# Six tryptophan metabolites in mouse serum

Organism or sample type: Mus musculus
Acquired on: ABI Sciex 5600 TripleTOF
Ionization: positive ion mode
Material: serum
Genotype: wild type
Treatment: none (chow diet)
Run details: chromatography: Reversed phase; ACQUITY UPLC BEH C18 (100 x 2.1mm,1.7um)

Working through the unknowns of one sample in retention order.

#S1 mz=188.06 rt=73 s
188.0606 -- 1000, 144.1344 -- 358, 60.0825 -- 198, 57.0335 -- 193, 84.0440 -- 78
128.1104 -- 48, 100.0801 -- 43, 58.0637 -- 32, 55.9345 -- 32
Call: Reads as inorganic or metal-containing ion. A better scan would help confirm this. Confidence 0.78.

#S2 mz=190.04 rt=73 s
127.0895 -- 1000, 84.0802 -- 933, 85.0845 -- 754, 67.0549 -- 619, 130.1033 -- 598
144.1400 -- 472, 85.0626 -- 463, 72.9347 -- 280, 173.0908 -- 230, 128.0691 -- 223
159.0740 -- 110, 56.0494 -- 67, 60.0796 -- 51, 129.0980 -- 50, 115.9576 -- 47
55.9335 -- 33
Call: Reads as inorganic or metal-containing ion. A better scan would help confirm this. Confidence 0.78.

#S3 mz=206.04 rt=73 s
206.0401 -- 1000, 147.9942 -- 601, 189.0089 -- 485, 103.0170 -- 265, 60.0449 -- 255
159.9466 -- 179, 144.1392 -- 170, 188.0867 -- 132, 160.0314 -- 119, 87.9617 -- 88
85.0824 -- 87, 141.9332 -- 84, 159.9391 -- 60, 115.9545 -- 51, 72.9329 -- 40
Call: Reads as inorganic or metal-containing ion. A better scan would help confirm this. Confidence 0.78. The spectrum may be mixed.

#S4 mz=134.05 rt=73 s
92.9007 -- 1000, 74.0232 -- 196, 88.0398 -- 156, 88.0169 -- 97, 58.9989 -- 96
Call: Reads as inorganic or metal-containing ion. A better scan would help confirm this. Confidence 0.78.

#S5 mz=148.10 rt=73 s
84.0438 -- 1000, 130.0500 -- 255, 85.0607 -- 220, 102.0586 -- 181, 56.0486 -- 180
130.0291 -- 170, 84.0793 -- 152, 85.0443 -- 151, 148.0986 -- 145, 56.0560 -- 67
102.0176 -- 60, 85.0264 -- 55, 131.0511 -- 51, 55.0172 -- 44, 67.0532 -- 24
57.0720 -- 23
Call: Reads as inorganic or metal-containing ion. A better scan would help confirm this. Confidence 0.78.

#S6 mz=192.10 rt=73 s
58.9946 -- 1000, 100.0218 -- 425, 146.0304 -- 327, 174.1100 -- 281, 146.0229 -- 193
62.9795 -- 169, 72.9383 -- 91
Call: Reads as inorganic or metal-containing ion. A better scan would help confirm this. Confidence 0.78.

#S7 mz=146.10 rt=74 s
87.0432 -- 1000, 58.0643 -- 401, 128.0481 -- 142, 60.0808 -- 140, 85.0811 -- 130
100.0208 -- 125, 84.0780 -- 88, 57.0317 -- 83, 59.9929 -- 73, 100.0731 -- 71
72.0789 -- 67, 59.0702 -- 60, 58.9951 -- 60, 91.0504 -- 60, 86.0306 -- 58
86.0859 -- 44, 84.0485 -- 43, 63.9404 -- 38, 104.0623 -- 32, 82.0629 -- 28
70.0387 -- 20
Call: Reads as inorganic or metal-containing ion. A better scan would help confirm this. Confidence 0.78.

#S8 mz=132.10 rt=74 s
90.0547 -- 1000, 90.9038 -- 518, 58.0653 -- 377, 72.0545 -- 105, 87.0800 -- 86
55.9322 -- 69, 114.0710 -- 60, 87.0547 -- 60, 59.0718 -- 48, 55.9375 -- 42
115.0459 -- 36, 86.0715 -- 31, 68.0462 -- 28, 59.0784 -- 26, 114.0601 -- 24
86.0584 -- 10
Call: By mass alone: 90.0547 C3H8NO2+, 87.0800 C5H11O+, 58.0653 C3H8N+. No confident formula. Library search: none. The spectrum may be mixed.
